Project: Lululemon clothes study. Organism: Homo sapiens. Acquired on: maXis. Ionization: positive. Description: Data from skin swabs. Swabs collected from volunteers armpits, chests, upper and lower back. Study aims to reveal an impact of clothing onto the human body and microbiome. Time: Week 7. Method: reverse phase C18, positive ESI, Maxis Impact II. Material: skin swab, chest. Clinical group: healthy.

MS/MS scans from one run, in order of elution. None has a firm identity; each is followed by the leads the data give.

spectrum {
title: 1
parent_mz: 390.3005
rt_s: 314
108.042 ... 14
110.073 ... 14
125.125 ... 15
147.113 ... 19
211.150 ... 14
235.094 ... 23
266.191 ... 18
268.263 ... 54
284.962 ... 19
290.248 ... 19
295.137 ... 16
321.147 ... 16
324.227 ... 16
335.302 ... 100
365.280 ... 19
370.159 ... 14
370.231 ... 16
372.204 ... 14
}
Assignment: Tentative composition C24H40NO3+. Some main peaks are unassigned, so the spectrum may be mixed.

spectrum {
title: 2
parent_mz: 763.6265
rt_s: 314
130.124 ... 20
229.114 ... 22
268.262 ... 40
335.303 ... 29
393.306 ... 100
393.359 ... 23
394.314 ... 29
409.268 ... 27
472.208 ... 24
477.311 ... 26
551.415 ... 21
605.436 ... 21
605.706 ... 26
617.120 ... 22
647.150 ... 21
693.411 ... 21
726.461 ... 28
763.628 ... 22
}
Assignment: Tentative composition C42H84N4NaO6+. A better scan would help confirm this.

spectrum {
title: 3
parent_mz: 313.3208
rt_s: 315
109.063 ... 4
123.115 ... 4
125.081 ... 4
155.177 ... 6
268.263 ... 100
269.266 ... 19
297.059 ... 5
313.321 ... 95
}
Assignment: Losses from the precursor: C2H7N to 268.263. Likely formula C19H40N2O ([M+H]+, ion C19H41N2O+). A better scan would help confirm this.

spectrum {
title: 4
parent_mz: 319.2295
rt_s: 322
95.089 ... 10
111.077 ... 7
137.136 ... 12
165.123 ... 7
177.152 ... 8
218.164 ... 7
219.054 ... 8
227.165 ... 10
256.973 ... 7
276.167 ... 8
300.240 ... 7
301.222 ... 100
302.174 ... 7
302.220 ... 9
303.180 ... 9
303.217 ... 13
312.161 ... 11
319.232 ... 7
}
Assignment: Losses from the precursor: H2O to 301.222. No formula scored well. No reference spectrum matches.

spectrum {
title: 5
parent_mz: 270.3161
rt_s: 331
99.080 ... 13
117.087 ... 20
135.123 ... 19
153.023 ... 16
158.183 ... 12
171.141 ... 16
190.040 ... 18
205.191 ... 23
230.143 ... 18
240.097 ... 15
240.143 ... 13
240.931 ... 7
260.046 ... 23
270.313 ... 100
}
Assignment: Tentative composition C18H40N+. A better scan would help confirm this. Some main peaks are unassigned, so the spectrum may be mixed.

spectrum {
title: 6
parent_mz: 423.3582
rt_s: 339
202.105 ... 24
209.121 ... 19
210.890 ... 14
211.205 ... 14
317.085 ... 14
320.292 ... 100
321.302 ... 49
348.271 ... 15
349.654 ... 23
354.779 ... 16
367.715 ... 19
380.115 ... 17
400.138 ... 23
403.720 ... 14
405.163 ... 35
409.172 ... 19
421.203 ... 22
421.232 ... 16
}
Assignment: Tentative composition C25H47N2O3+. A better scan would help confirm this. Some main peaks are unassigned, so the spectrum may be mixed.

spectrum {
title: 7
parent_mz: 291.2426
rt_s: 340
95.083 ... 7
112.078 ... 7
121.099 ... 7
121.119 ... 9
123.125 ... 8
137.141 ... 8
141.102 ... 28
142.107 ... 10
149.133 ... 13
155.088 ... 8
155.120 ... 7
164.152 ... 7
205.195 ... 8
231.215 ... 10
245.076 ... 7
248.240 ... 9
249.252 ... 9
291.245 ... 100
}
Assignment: Ion formula C18H31N2O+; adduct and structure open. A better scan would help confirm this.

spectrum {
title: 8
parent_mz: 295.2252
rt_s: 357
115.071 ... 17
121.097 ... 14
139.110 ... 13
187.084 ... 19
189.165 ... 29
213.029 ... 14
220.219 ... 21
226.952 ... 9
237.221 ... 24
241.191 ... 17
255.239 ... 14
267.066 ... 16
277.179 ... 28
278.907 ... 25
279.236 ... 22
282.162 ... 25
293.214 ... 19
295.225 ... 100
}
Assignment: Ion formula C18H31O3+; adduct and structure open. A better scan would help confirm this.

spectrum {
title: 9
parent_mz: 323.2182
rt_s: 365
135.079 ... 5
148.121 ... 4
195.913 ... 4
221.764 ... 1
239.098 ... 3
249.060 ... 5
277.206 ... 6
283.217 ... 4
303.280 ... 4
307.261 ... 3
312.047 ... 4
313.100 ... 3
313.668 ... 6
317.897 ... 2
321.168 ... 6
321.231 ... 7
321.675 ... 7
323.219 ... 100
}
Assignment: Ion formula C17H32NaO4+; adduct and structure open. This ion alone may not settle the call.

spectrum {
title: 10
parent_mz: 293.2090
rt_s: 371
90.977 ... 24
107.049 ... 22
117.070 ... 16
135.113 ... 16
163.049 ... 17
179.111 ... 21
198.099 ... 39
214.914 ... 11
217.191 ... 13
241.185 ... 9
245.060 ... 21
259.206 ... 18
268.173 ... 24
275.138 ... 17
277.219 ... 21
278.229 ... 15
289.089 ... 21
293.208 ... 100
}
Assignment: Tentative composition C16H30NaO3+. This ion alone may not settle the call. Some main peaks are unassigned, so the spectrum may be mixed.

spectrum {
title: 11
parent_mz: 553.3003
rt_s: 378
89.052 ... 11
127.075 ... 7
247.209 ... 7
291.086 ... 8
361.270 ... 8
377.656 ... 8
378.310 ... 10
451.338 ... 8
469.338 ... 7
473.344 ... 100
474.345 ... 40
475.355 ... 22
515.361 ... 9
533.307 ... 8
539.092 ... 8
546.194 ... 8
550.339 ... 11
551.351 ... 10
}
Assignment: [M+Na]+ of C24H50O10S; a weak lead is CCCCCCCCCCCCOCCOCCOCCOCCOCCOCCOS(=O)(=O)O or something close to it. Class: Organic sulfuric acids and derivatives. A better scan would help confirm this.
Chance of each structure for C24H50O10S [M+Na]+: 0.56 CCCCCCCCCCCCOCCOCCOCCOCCOCCOCCOS(=O)(=O)O; 0.44 something else

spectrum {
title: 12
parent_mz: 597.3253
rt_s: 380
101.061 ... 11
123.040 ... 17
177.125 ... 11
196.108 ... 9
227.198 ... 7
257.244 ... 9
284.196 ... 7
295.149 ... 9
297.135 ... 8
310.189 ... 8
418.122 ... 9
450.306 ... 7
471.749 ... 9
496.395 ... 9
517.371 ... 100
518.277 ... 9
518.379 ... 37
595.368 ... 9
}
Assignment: Losses from the precursor: SO3 to 517.371. [M+Na]+ of C26H54O11S; a weak lead is CCCCCCCCCCCCOCCOCCOCCOCCOCCOCCOCCOS(=O)(=O)O or something close to it. A better scan would help confirm this.
Chance of each structure for C26H54O11S [M+Na]+: 0.64 CCCCCCCCCCCCOCCOCCOCCOCCOCCOCCOCCOS(=O)(=O)O; 0.36 something else

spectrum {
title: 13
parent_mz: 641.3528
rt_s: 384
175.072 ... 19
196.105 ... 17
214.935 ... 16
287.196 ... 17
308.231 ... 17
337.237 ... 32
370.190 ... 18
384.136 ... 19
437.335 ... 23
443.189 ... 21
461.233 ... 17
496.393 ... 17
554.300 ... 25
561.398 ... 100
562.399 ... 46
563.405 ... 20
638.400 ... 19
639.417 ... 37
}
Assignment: Tentative composition C28H58NaO12S+. This ion alone may not settle the call.

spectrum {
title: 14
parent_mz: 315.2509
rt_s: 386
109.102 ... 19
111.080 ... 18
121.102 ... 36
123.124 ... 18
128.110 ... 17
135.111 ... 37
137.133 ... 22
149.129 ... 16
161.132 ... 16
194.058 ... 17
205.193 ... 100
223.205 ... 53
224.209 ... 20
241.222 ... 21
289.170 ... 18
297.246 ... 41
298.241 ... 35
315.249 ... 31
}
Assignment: Tentative composition C18H35O4+.

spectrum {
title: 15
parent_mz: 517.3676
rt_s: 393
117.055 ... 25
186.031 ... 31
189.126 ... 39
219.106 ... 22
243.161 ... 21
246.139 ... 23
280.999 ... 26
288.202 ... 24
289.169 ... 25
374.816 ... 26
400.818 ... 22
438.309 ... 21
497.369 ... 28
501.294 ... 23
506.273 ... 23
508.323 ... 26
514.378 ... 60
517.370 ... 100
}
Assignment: Tentative composition C26H54NaO8+. This ion alone may not settle the call. Some main peaks are unassigned, so the spectrum may be mixed.

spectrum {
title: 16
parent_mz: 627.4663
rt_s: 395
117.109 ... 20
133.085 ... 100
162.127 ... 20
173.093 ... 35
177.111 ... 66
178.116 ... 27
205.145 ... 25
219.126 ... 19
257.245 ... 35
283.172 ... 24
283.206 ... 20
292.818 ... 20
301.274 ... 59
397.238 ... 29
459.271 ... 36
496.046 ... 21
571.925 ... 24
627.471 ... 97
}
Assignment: [M+H]+ of C32H66O11; probably CCCCCCCCCCCCOCCOCCOCCOCCOCCOCCOCCOCCOCCOCCO or a near isomer.

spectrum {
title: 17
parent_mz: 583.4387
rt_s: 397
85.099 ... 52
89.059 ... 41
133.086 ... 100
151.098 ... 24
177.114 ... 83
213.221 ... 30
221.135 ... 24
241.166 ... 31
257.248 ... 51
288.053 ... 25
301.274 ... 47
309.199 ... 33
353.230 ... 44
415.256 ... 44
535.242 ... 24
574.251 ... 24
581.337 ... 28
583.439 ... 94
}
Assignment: [M+H]+ of C30H62O10; a weak lead is Polidocanol, CCCCCCCCCCCCOCCOCCOCCOCCOCCOCCOCCOCCOCCO or something close to it. Class: Organooxygen compounds.
Chance of each structure for C30H62O10 [M+H]+: 0.61 Polidocanol, CCCCCCCCCCCCOCCOCCOCCOCCOCCOCCOCCOCCOCCO; 0.05 CCCCCCOCCOCCOCCOCCOCCOCCOCCOCCOCCOCCCCCC; 0.34 something else

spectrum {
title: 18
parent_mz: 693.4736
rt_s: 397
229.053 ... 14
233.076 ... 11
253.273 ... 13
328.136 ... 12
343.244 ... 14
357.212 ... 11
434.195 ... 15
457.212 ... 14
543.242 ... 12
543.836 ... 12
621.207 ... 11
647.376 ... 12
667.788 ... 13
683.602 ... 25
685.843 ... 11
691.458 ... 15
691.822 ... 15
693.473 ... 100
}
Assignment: Tentative composition C34H70NaO12+. This ion alone may not settle the call.

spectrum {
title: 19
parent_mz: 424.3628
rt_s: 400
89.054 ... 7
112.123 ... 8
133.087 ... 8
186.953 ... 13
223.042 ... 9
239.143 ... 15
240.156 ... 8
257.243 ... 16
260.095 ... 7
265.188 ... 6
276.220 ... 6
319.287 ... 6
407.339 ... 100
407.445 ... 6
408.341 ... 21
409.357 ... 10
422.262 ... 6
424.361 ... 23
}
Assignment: Losses from the precursor: NH3 to 407.339. [M+NH4]+ of C22H46O6; probably Laureth-5, CCCCCCCCCCCCOCCOCCOCCOCCOCCO or a near isomer.
Chance of each structure for C22H46O6 [M+NH4]+: 0.79 Laureth-5, CCCCCCCCCCCCOCCOCCOCCOCCOCCO; 0.21 something else

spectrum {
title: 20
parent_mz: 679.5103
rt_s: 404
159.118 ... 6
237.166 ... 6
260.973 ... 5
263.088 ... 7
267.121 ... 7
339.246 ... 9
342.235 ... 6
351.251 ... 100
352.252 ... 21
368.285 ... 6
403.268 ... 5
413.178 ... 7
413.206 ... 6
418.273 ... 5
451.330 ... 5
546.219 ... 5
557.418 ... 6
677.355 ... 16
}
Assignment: Tentatively the lipid MG 16:1 (C19H36O4, [2M+Na]+). This ion alone may not settle the call.

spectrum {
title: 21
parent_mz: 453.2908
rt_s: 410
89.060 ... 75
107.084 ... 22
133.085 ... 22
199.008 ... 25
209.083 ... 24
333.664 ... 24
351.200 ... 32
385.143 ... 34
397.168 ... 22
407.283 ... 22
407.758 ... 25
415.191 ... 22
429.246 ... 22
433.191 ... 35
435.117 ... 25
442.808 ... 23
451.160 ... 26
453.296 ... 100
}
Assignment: Losses from the precursor: CH2O2 to 407.283. By mass alone: 89.060 C4H9O2+. Commonly read as 89.060 (polyethylene glycol unit), though other structures fit. No formula scored well. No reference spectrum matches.

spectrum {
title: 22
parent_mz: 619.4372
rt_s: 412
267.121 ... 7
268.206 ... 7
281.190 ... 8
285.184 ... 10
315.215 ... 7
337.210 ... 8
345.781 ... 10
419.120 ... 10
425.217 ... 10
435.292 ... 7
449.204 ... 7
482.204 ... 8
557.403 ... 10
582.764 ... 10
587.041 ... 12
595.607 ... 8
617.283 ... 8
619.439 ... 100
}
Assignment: Tentative composition C31H64NaO10+. This ion alone may not settle the call.

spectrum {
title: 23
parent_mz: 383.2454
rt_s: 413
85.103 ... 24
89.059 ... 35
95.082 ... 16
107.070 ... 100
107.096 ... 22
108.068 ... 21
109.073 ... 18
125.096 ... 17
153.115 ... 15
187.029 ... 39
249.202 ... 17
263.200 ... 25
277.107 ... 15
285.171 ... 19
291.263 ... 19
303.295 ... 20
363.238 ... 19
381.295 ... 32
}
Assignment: Ion formula C18H39O6S+; adduct and structure open. A better scan would help confirm this.

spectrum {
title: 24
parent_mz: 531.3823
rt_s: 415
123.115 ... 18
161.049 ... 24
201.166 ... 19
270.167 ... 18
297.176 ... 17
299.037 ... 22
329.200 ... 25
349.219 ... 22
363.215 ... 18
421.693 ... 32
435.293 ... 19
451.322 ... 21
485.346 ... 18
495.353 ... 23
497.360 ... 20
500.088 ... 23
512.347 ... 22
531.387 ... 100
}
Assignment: Tentative composition C27H56NaO8+. This ion alone may not settle the call. Some main peaks are unassigned, so the spectrum may be mixed.

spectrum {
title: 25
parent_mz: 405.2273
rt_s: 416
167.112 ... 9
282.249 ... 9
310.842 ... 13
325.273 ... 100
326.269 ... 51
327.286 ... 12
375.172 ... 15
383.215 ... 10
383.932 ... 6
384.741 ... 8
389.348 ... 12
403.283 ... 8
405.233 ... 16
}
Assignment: Losses from the precursor: SO3 to 325.273. Tentative composition C18H38NaO6S+. This ion alone may not settle the call.
